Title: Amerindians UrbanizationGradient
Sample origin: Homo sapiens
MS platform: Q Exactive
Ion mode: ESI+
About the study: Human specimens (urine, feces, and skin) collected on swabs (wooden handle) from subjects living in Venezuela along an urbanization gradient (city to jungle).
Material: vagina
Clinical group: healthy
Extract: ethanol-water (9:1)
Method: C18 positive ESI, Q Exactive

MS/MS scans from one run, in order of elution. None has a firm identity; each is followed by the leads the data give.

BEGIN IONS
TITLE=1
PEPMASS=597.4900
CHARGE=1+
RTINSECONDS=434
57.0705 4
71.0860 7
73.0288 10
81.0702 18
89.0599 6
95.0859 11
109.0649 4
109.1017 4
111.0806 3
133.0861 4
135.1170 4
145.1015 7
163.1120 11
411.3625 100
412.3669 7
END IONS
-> Low-mass fragments fit 163.1120 C11H15O+, 145.1015 C11H13+, 95.0859 C7H11+, 89.0599 C4H9O2+, 81.0702 C6H9+, 73.0288 C3H5O2+, 71.0860 C5H11+. Formula candidates: C39H65O4+, score 0.38. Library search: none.

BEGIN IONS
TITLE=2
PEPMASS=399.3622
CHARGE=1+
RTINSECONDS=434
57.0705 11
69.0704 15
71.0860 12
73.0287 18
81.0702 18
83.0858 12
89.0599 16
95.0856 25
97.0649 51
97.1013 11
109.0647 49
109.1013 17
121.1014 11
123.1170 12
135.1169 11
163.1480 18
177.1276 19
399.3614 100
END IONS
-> Tentatively campest-4-en-3-one, CC(C)C(C)CCC(C)C1CCC2C3CCC4=CC(=O)CCC4(C)C3CCC12C (C28H46O, [M+H]+). Class: Steroids and steroid derivatives. (p = 0.65).
Peaks:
m/z 57.0705 C4H9+
m/z 69.0704 C5H9+
m/z 71.0860 C5H11+
m/z 81.0702 C6H9+
m/z 83.0858 C6H11+
m/z 95.0856 C7H11+
m/z 97.0649 C6H9O+
m/z 97.1013 C7H13+
m/z 109.0647 C7H9O+
m/z 109.1013 C8H13+
m/z 123.1170 C9H15+
m/z 135.1169 C10H15+
m/z 163.1480 C12H19+
m/z 177.1276 C12H17O+
m/z 399.3614 C28H47O+ precursor
Chance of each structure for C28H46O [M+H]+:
campest-4-en-3-one, CC(C)C(C)CCC(C)C1CCC2C3CCC4=CC(=O)CCC4(C)C3CCC12C 0.65
CCC(C)CCCC(C)C1CCC2C3CCC4=CC(=O)CCC4(C)C3CCC12C 0.03
something else 0.32

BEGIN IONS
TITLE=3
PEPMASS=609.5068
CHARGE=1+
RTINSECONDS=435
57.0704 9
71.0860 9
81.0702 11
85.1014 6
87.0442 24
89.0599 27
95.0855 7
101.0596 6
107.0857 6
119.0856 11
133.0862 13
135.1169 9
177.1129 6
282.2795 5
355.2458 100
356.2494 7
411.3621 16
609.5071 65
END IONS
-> Tentative composition C37H69O6+. This ion alone may not settle the call.

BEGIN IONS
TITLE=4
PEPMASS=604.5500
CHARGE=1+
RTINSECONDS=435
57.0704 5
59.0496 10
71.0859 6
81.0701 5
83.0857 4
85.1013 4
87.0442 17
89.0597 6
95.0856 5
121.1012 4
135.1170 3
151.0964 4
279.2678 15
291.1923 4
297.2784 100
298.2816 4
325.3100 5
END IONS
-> Formula candidates: C35H74NO6+, score 0.60. If right, neutral C35H70O6, [M+NH4]+. If C35H74NO6+: fragment formulas: 325.3100 C21H41O2+, 297.2784 C19H37O2+, 279.2678 C19H35O+, 151.0964 C6H15O4+, 95.0856 C7H11+, 87.0442 C4H7O2+, 85.1013 C6H13+, 81.0701 C6H9+, 71.0859 C5H11+, 59.0496 C3H7O+, 57.0704 C4H9+. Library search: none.

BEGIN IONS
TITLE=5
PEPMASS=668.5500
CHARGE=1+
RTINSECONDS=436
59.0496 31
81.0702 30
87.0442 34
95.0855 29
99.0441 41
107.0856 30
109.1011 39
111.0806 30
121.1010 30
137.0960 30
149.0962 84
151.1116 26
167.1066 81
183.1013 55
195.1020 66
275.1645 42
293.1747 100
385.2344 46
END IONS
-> Low-mass fragments fit 149.0962 C10H13O+, 111.0806 C7H11O+, 109.1011 C8H13+, 107.0856 C8H11+, 95.0855 C7H11+, 87.0442 C4H7O2+, 81.0702 C6H9+, 59.0496 C3H7O+. No confident formula. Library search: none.

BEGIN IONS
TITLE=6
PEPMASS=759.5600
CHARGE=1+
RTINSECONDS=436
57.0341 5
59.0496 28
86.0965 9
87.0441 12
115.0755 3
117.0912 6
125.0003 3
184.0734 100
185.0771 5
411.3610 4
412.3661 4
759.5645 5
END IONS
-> Low-mass fragments fit 117.0912 C6H13O2+, 87.0441 C4H7O2+, 86.0965 C5H12N+, 59.0496 C3H7O+. No confident formula. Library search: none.

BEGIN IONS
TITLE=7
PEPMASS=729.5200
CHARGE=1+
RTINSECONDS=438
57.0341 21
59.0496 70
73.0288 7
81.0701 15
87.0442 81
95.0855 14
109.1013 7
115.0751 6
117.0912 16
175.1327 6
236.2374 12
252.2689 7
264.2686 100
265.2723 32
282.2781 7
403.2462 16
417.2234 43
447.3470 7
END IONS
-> Low-mass fragments fit 117.0912 C6H13O2+, 109.1013 C8H13+, 95.0855 C7H11+, 87.0442 C4H7O2+, 81.0701 C6H9+, 73.0288 C3H5O2+, 59.0496 C3H7O+, 57.0341 C3H5O+. Formula candidates: C39H74N2O8P+, score 0.08. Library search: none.

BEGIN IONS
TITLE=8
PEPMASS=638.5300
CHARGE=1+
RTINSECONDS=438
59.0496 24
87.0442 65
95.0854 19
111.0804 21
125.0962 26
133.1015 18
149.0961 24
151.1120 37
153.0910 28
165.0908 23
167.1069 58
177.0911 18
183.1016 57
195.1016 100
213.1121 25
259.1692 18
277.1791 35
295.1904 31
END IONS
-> Low-mass fragments fit 151.1120 C10H15O+, 95.0854 C7H11+, 87.0442 C4H7O2+, 59.0496 C3H7O+. No confident formula. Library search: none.

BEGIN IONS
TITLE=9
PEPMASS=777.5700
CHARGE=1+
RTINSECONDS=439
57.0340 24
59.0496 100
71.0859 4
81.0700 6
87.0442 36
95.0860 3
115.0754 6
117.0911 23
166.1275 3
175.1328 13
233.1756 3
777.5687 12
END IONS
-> Low-mass fragments fit 117.0911 C6H13O2+, 115.0754 C6H11O2+, 87.0442 C4H7O2+, 81.0700 C6H9+, 59.0496 C3H7O+, 57.0340 C3H5O+. No confident formula. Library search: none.

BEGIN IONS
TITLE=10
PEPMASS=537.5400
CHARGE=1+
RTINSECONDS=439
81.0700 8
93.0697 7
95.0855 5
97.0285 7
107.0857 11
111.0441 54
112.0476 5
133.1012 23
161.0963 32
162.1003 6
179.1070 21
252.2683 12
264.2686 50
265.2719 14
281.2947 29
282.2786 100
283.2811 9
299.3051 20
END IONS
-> Low-mass fragments fit 107.0857 C8H11+, 97.0285 C5H5O2+, 95.0855 C7H11+, 93.0697 C7H9+, 81.0700 C6H9+. No confident formula. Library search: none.

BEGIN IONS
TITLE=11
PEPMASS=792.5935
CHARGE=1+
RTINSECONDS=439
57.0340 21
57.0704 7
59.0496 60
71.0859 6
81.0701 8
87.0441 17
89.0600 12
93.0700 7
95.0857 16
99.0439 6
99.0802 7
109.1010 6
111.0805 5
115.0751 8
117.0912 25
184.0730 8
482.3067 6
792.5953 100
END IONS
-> Tentative composition C46H83NO7P+. This scan alone may not settle the call. (p = 0.67).
Peaks:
m/z 57.0340 C3H5O+
m/z 57.0704 C4H9+
m/z 59.0496 C3H7O+
m/z 71.0859 C5H11+
m/z 81.0701 C6H9+
m/z 87.0441 C4H7O2+
m/z 93.0700 C7H9+
m/z 95.0857 C7H11+
m/z 99.0439 C5H7O2+
m/z 99.0802 C6H11O+
m/z 109.1010 C8H13+
m/z 111.0805 C7H11O+
m/z 115.0751 C6H11O2+
m/z 117.0912 C6H13O2+
m/z 184.0730 C5H15NO4P+
m/z 792.5953 C46H83NO7P+ precursor

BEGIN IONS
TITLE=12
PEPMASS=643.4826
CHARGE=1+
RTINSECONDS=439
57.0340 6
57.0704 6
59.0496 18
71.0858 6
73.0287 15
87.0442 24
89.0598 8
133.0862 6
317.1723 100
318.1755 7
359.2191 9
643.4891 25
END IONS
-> Tentative composition C32H68NO11+. What was isolated is the M+1 isotope of that ion.

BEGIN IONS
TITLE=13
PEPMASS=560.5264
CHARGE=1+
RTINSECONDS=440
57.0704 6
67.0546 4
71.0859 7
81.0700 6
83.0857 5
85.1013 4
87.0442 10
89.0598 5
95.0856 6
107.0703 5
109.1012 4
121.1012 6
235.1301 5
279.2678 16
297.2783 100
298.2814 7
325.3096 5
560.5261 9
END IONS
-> Low-mass fragments fit 95.0856 C7H11+, 89.0598 C4H9O2+, 87.0442 C4H7O2+, 81.0700 C6H9+, 71.0859 C5H11+, 57.0704 C4H9+. Formula candidates: C33H70NO5+, score 0.25. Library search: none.

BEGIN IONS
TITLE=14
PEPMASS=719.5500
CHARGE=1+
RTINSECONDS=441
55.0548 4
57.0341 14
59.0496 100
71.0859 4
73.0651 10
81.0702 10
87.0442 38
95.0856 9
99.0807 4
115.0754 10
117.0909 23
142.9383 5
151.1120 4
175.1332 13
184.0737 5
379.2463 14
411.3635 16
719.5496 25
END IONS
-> Low-mass fragments fit 95.0856 C7H11+, 87.0442 C4H7O2+, 81.0702 C6H9+, 73.0651 C4H9O+, 59.0496 C3H7O+, 57.0341 C3H5O+. No confident formula. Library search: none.

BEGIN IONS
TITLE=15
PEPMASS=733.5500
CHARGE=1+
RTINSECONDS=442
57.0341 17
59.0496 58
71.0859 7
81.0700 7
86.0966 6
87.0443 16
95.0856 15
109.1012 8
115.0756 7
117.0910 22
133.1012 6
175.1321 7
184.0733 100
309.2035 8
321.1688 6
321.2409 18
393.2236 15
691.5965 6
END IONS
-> Tentative composition C39H78N2O8P+. This scan alone may not settle the call. (p = 0.73).
Peaks:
m/z 57.0341 C3H5O+
m/z 59.0496 C3H7O+
m/z 71.0859 C5H11+
m/z 81.0700 C6H9+
m/z 86.0966 C5H12N+
m/z 87.0443 C4H7O2+
m/z 95.0856 C7H11+
m/z 109.1012 C8H13+
m/z 115.0756 C6H11O2+
m/z 117.0910 C6H13O2+
m/z 175.1321 C9H19O3+
m/z 184.0733 C5H15NO4P+
m/z 321.1688 C18H25O5+

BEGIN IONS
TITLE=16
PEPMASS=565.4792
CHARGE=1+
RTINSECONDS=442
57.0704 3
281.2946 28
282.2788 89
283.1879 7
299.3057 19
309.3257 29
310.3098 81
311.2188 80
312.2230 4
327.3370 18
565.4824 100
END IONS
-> Formula candidates: C30H65N2O7+, score 0.15. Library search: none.

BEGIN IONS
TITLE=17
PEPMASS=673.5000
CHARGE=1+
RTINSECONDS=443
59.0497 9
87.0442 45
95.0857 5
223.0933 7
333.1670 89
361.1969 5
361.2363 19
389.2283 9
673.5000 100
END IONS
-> Low-mass fragments fit 95.0857 C7H11+, 87.0442 C4H7O2+, 59.0497 C3H7O+. Formula candidates: C39H70NaO7+, score 0.15. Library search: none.

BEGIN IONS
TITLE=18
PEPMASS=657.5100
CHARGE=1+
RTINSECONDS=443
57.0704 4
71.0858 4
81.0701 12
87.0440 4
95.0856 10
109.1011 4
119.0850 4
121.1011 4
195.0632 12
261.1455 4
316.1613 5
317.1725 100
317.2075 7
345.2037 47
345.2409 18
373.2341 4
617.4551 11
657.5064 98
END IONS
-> Low-mass fragments fit 95.0856 C7H11+, 81.0701 C6H9+. No confident formula. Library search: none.

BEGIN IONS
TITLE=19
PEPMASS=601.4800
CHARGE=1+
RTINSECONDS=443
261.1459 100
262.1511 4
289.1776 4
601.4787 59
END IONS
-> Tentative composition C36H66NaO5+. This ion alone may not settle the call. (p = 0.81).
Peaks:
m/z 261.1459 C14H22NaO3+
m/z 289.1776 C16H26NaO3+
m/z 601.4787 C36H66NaO5+ precursor

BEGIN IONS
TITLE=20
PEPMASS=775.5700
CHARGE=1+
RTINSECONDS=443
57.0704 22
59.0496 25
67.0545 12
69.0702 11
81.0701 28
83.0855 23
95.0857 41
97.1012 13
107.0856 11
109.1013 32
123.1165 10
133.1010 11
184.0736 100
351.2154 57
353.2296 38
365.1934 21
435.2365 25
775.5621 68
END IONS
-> Low-mass fragments fit 123.1165 C9H15+, 109.1013 C8H13+, 107.0856 C8H11+, 97.1012 C7H13+, 95.0857 C7H11+, 83.0855 C6H11+, 81.0701 C6H9+, 69.0702 C5H9+, 67.0545 C5H7+, 59.0496 C3H7O+, 57.0704 C4H9+. No confident formula. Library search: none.

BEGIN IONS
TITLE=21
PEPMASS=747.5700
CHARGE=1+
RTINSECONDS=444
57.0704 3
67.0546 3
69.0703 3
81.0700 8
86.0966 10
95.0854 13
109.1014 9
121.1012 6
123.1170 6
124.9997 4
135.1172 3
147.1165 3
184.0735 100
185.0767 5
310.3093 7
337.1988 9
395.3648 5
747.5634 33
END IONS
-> Low-mass fragments fit 123.1170 C9H15+, 109.1014 C8H13+, 95.0854 C7H11+, 86.0966 C5H12N+, 81.0700 C6H9+. No confident formula. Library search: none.

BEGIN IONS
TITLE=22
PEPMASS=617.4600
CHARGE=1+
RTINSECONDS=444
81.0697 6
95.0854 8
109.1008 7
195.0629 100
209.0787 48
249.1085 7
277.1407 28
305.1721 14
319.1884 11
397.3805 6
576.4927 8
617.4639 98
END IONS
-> Low-mass fragments fit 109.1008 C8H13+, 95.0854 C7H11+, 81.0697 C6H9+. No confident formula. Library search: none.

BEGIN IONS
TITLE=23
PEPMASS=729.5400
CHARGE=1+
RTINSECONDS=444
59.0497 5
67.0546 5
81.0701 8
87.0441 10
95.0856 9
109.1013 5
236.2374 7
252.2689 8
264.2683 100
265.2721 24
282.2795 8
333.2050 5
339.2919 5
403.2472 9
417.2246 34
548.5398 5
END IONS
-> Low-mass fragments fit 109.1013 C8H13+, 95.0856 C7H11+, 87.0441 C4H7O2+, 81.0701 C6H9+. No confident formula. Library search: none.

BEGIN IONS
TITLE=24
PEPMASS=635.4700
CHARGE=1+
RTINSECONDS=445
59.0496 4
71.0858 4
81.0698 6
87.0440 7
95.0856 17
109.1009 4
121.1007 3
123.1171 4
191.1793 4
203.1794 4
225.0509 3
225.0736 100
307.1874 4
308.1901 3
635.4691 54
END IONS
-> Low-mass fragments fit 95.0856 C7H11+, 87.0440 C4H7O2+, 81.0698 C6H9+. No confident formula. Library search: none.

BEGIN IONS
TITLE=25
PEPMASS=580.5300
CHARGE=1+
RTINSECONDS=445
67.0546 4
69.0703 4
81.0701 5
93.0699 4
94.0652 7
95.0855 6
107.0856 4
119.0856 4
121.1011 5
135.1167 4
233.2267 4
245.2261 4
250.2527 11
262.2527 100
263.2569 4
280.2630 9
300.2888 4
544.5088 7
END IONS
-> Ion C36H70NO4+, likely [M+H]+ of C36H69NO4; structure open. Class: Fatty Acyls. (p = 0.99).
Peaks:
m/z 67.0546 C5H7+
m/z 81.0701 C6H9+
m/z 93.0699 C7H9+
m/z 94.0652 C6H8N+
m/z 95.0855 C7H11+
m/z 107.0856 C8H11+
m/z 250.2527 C17H32N+
m/z 262.2527 C18H32N+
m/z 280.2630 C18H34NO+
m/z 300.2888 C18H38NO2+
m/z 544.5088 C36H66NO2+ (loss of 2 H2O)
